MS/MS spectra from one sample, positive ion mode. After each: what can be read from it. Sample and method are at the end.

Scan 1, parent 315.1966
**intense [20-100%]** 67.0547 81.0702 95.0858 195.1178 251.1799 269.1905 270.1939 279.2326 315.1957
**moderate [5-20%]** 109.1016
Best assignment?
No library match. Formula: undetermined. Neutral losses: CH2O2 to 269.1905, CH2O2 + H2O to 251.1799. By mass alone: 109.1016 C8H13+, 95.0858 C7H11+, 81.0702 C6H9+, 67.0547 C5H7+. RT 4.0 min.

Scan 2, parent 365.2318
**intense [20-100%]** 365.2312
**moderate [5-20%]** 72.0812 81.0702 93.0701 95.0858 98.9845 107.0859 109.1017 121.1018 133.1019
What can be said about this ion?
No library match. Formula: undetermined. By mass alone: 133.1019 C10H13+, 121.1018 C9H13+, 109.1017 C8H13+, 107.0859 C8H11+, 95.0858 C7H11+, 93.0701 C7H9+, 81.0702 C6H9+, 72.0812 C4H10N+. RT 4.1 min.

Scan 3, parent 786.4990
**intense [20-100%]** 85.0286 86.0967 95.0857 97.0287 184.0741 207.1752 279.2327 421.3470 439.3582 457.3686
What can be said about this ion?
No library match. Formula: undetermined. By mass alone: 97.0287 C5H5O2+, 95.0857 C7H11+, 86.0967 C5H12N+, 85.0286 C4H5O2+. RT 4.1 min.

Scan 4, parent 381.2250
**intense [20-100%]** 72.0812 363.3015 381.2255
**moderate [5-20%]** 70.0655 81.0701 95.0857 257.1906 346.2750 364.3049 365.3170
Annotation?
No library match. Formula: undetermined. By mass alone: 95.0857 C7H11+, 81.0701 C6H9+, 72.0812 C4H10N+, 70.0655 C4H8N+. Commonly read as 70.0655 (proline immonium), though other structures fit. RT 4.1 min.

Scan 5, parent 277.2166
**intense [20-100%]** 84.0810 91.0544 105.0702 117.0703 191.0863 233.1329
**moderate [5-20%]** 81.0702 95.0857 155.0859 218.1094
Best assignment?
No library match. Formula: undetermined. By mass alone: 117.0703 C9H9+, 105.0702 C8H9+, 95.0857 C7H11+, 91.0544 C7H7+, 84.0810 C5H10N+, 81.0702 C6H9+. Commonly read as 91.0544 (benzyl or tropylium), 84.0810 (lysine or pipecolate immonium), though other structures fit. RT 4.2 min.

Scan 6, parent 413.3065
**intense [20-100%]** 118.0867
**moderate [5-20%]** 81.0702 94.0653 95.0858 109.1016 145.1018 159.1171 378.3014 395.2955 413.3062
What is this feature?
Composition C27H41O3+; not identified further. Some main peaks are unassigned, so the spectrum may be mixed. RT 4.2 min.

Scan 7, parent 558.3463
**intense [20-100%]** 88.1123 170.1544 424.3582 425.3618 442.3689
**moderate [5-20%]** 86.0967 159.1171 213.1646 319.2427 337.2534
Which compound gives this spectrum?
Likely formula C29H51NO7S ([M+H]+, ion C29H52NO7S+). RT 4.2 min.

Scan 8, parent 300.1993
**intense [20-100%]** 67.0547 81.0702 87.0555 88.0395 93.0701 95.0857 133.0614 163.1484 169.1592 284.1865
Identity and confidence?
Composition C16H30NO2S+; not identified further. This scan alone may not settle the call. (p = 0.91). RT 4.2 min.
Fragment ions: 67.0547 C5H7+; 81.0702 C6H9+; 88.0395 C3H6NO2+; 93.0701 C7H9+; 95.0857 C7H11+; 163.1484 C12H19+; 169.1592 C11H21O+

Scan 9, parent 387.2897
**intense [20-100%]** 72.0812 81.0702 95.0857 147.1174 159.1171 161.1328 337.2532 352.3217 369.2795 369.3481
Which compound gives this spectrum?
[M+H-2H2O]+ of C25H42O5; probably COC(=O)CCC(C)C1CCC2C3C(O)C(O)C4CC(O)CCC4(C)C3CCC12C or a near isomer. Likely class: Steroids and steroid derivatives. (p = 0.81). RT 4.5 min.
Ranked candidates: COC(=O)CCC(C)C1CCC2C3C(O)C(O)C4CC(O)CCC4(C)C3CCC12C as [M+H-2H2O]+: 0.22; COC(=O)CCC(C)C1CCC2C3C(O)CC4(O)CC(O)CCC4(C)C3CCC12C as [M+H-2H2O]+: 0.08; COC(=O)CCC(C)C1CCC2C3CC(=O)C4CC(O)CCC4(C)C3CCC12C as [M+H-H2O]+: 0.04; none of these: 0.66
Fragment ions: 81.0702 C6H9+; 95.0857 C7H11+; 147.1174 C11H15+; 159.1171 C12H15+; 161.1328 C12H17+; 337.2532 C24H33O+ loss of CH6O2; 369.2795 C25H37O2+ loss of H2O

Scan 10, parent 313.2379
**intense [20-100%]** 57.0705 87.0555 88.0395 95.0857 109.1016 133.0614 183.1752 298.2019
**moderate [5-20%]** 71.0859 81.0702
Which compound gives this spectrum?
Tentative composition C18H33O4+. Some main peaks are unassigned, so the spectrum may be mixed. RT 4.5 min.

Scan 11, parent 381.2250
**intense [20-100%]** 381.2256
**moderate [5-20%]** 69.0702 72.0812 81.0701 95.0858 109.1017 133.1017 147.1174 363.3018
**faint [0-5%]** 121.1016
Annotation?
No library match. Formula: undetermined. By mass alone: 147.1174 C11H15+, 133.1017 C10H13+, 121.1016 C9H13+, 109.1017 C8H13+, 95.0858 C7H11+, 81.0701 C6H9+, 72.0812 C4H10N+, 69.0702 C5H9+. RT 4.6 min.

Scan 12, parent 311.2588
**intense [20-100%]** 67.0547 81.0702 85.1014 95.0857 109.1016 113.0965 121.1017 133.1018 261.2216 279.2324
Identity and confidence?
Tentatively the lipid FA 18:2;O methyl ester (C19H34O3, [M+H]+). (p = 0.58). RT 4.6 min.
Fragment ions: 67.0547 C5H7+; 81.0702 C6H9+; 85.1014 C6H13+; 95.0857 C7H11+; 109.1016 C8H13+; 113.0965 C7H13O+; 121.1017 C9H13+; 133.1018 C10H13+; 261.2216 C18H29O+ loss of CH6O2; 279.2324 C18H31O2+ loss of CH4O

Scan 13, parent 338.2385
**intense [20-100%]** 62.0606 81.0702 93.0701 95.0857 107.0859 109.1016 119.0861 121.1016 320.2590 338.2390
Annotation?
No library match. Formula: undetermined. By mass alone: 121.1016 C9H13+, 119.0861 C9H11+, 109.1016 C8H13+, 107.0859 C8H11+, 95.0857 C7H11+, 93.0701 C7H9+, 81.0702 C6H9+, 62.0606 C2H8NO+. RT 4.9 min.

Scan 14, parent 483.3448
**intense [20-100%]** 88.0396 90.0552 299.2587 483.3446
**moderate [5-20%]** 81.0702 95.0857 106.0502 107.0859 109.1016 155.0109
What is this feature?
Likely formula C29H48O4 ([M+Na]+, ion C29H48NaO4+). This ion alone may not settle the call. (p = 0.72). RT 4.9 min.
Fragment ions: 81.0702 C6H9+; 95.0857 C7H11+; 107.0859 C8H11+; 109.1016 C8H13+; 299.2587 C18H35O3+; 483.3446 C29H48NaO4+ (precursor)

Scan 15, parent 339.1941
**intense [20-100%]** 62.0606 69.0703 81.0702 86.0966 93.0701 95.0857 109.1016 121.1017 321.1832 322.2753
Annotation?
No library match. Formula: undetermined. Neutral losses: H2O to 321.1832. By mass alone: 121.1017 C9H13+, 109.1016 C8H13+, 95.0857 C7H11+, 93.0701 C7H9+, 86.0966 C5H12N+, 81.0702 C6H9+, 69.0703 C5H9+, 62.0606 C2H8NO+. Commonly read as 86.0966 (leucine or isoleucine immonium), though other structures fit. RT 5.0 min.

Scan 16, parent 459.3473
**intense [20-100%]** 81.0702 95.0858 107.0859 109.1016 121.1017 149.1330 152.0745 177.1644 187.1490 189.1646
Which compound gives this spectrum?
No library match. Formula: undetermined. By mass alone: 149.1330 C11H17+, 121.1017 C9H13+, 109.1016 C8H13+, 107.0859 C8H11+, 95.0858 C7H11+, 81.0702 C6H9+. RT 5.1 min.

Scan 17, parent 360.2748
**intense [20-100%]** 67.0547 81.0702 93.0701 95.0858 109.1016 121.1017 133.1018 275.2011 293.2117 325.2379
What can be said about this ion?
Tentatively the lipid FA 18:2;O3 methyl ester (C19H34O5, [M+NH4]+). (p = 0.52). RT 5.1 min.
Fragment ions: 67.0547 C5H7+; 81.0702 C6H9+; 93.0701 C7H9+; 95.0858 C7H11+; 109.1016 C8H13+; 121.1017 C9H13+; 133.1018 C10H13+; 275.2011 C18H27O2+ loss of CH11NO3; 293.2117 C18H29O3+ loss of CH9NO2; 325.2379 C19H33O4+ loss of H2O + NH3

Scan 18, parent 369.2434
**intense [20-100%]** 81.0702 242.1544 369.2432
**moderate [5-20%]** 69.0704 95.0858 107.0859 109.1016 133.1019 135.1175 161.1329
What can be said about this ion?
Tentative composition C24H33O3+. (p = 0.78). RT 5.1 min.
Fragment ions: 69.0704 C5H9+; 81.0702 C6H9+; 95.0858 C7H11+; 107.0859 C8H11+; 109.1016 C8H13+; 133.1019 C10H13+; 135.1175 C10H15+; 161.1329 C12H17+; 369.2432 C24H33O3+ (precursor)

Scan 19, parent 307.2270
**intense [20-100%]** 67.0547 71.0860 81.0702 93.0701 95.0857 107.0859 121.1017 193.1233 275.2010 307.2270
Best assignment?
Tentatively the lipid MG 16:3 (C19H32O4, [M+H-H2O]+). (p = 0.54). RT 5.1 min.
Fragment ions: 67.0547 C5H7+; 71.0860 C5H11+; 81.0702 C6H9+; 93.0701 C7H9+; 95.0857 C7H11+; 107.0859 C8H11+; 121.1017 C9H13+; 193.1233 C12H17O2+; 275.2010 C18H27O2+ loss of CH4O; 307.2270 C19H31O3+ (precursor)

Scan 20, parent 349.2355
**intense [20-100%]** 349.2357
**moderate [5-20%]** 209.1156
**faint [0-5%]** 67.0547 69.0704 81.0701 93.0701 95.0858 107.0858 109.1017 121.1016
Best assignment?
Likely formula C19H34O4 ([M+Na]+, ion C19H34NaO4+). (p = 0.77). RT 5.3 min.
Fragment ions: 67.0547 C5H7+; 69.0704 C5H9+; 81.0701 C6H9+; 93.0701 C7H9+; 95.0858 C7H11+; 107.0858 C8H11+; 109.1017 C8H13+; 121.1016 C9H13+; 209.1156 C10H18NaO3+; 349.2357 C19H34NaO4+ (precursor)

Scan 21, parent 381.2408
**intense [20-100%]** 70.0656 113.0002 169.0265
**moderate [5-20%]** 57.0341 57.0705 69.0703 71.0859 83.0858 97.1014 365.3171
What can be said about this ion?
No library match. Formula: undetermined. By mass alone: 97.1014 C7H13+, 83.0858 C6H11+, 71.0859 C5H11+, 70.0656 C4H8N+, 69.0703 C5H9+, 57.0705 C4H9+, 57.0341 C3H5O+. Commonly read as 70.0656 (proline immonium), though other structures fit. RT 5.3 min.

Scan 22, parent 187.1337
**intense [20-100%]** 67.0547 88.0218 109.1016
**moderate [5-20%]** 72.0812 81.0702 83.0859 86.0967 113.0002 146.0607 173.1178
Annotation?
Likely formula C10H18O3 ([M+H]+, ion C10H19O3+). (p = 0.78). RT 5.3 min.
Ranked candidates for C10H18O3 [M+H]+: Methyl 9-oxononanoate, COC(=O)CCCCCCCC=O: 0.23; none of these: 0.77
Fragment ions: 67.0547 C5H7+; 81.0702 C6H9+; 83.0859 C6H11+; 109.1016 C8H13+ loss of C2H6O3; 173.1178 C9H17O3+ loss of CH2

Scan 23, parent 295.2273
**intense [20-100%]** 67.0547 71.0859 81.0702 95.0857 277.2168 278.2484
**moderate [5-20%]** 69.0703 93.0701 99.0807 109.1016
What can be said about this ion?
Composition C18H31O3+; not identified further. (p = 1.00). RT 5.3 min.
Fragment ions: 67.0547 C5H7+; 69.0703 C5H9+; 71.0859 C5H11+; 81.0702 C6H9+; 93.0701 C7H9+; 95.0857 C7H11+; 99.0807 C6H11O+; 109.1016 C8H13+; 277.2168 C18H29O2+ loss of H2O

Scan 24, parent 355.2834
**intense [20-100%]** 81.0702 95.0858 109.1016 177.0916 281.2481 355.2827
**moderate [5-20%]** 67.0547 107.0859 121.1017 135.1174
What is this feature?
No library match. Formula: undetermined. By mass alone: 135.1174 C10H15+, 121.1017 C9H13+, 109.1016 C8H13+, 107.0859 C8H11+, 95.0858 C7H11+, 81.0702 C6H9+, 67.0547 C5H7+. RT 5.3 min.

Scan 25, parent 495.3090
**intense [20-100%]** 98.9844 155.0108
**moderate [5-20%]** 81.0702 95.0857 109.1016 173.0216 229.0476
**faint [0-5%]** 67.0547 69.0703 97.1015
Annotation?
Likely formula C24H47O8P ([M+H]+, ion C24H48O8P+). Likely class: Glycerophospholipids. (p = 0.99). RT 5.4 min.
Fragment ions: 67.0547 C5H7+; 69.0703 C5H9+; 81.0702 C6H9+; 95.0857 C7H11+; 97.1015 C7H13+; 98.9844 H4O4P+; 109.1016 C8H13+; 155.0108 C3H8O5P+; 173.0216 C3H10O6P+; 229.0476 C6H14O7P+

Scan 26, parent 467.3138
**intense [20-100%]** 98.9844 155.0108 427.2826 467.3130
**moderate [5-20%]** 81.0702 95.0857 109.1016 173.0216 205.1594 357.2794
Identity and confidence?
Likely formula C28H44O4 ([M+Na]+, ion C28H44NaO4+). Likely class: Prenol lipids. This ion alone may not settle the call. (p = 0.89). RT 5.4 min.
Fragment ions: 81.0702 C6H9+; 95.0857 C7H11+; 109.1016 C8H13+; 173.0216 C8H6NaO3+; 205.1594 C14H21O+; 357.2794 C24H37O2+; 427.2826 C25H40NaO4+ loss of C3H4; 467.3130 C28H44NaO4+ (precursor)

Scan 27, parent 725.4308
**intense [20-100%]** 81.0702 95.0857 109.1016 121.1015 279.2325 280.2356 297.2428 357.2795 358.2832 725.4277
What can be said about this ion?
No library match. Formula: undetermined. By mass alone: 121.1015 C9H13+, 109.1016 C8H13+, 95.0857 C7H11+, 81.0702 C6H9+. RT 5.5 min.

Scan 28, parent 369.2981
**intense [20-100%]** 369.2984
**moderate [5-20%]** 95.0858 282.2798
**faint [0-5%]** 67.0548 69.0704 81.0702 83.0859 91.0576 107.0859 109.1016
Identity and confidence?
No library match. Formula: undetermined. By mass alone: 109.1016 C8H13+, 107.0859 C8H11+, 95.0858 C7H11+, 83.0859 C6H11+, 81.0702 C6H9+, 69.0704 C5H9+, 67.0548 C5H7+. RT 5.7 min.

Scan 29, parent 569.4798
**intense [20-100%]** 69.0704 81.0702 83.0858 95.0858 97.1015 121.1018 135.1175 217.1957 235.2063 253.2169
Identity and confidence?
Likely formula C34H64O6 ([M+H]+, ion C34H65O6+). (p = 0.84). RT 5.7 min.
Fragment ions: 69.0704 C5H9+; 81.0702 C6H9+; 83.0858 C6H11+; 95.0858 C7H11+; 97.1015 C7H13+; 121.1018 C9H13+; 135.1175 C10H15+; 217.1957 C16H25+; 235.2063 C16H27O+; 253.2169 C16H29O2+

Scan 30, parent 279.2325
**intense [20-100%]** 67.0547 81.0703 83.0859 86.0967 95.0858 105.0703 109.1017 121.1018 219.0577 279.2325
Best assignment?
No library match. Formula: undetermined. By mass alone: 121.1018 C9H13+, 109.1017 C8H13+, 105.0703 C8H9+, 95.0858 C7H11+, 86.0967 C5H12N+, 83.0859 C6H11+, 81.0703 C6H9+, 67.0547 C5H7+. Commonly read as 86.0967 (leucine or isoleucine immonium), though other structures fit. RT 5.8 min.

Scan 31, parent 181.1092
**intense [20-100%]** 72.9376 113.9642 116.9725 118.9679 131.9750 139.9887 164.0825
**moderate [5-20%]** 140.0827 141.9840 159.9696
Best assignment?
Tentative composition C8H13N4O+. The call may need more than this one scan. Some main peaks are unassigned, so the spectrum may be mixed. RT 5.9 min.

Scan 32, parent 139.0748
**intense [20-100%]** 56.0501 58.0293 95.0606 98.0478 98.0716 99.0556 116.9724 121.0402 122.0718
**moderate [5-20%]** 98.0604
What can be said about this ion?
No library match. Formula: undetermined. By mass alone: 122.0718 C6H8N3+, 99.0556 C4H7N2O+, 98.0716 C4H8N3+, 98.0604 C5H8NO+, 95.0606 C5H7N2+. RT 6.2 min.

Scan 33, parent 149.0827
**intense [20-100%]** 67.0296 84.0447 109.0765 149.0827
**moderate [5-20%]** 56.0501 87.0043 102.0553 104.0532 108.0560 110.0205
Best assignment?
Composition C7H9N4+; not identified further. This scan alone may not settle the call. (p = 0.97). RT 6.2 min.
Fragment ions: 56.0501 C3H6N+ loss of C4H3N3; 67.0296 C3H3N2+ loss of C4H6N2; 108.0560 C5H6N3+ loss of C2H3N; 109.0765 C6H9N2+ loss of CN2; 149.0827 C7H9N4+ (precursor)

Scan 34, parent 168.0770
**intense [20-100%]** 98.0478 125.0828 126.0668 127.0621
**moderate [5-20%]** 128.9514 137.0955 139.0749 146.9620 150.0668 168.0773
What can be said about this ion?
Likely formula C7H9N3O2 ([M+H]+, ion C7H10N3O2+). RT 6.2 min.

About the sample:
Organism: Mus musculus
Acquired on: Q-Exactive
Run details: material: feces
Title: assorted dataset
Tags: hypoxia atherosclerosis sleep apnea
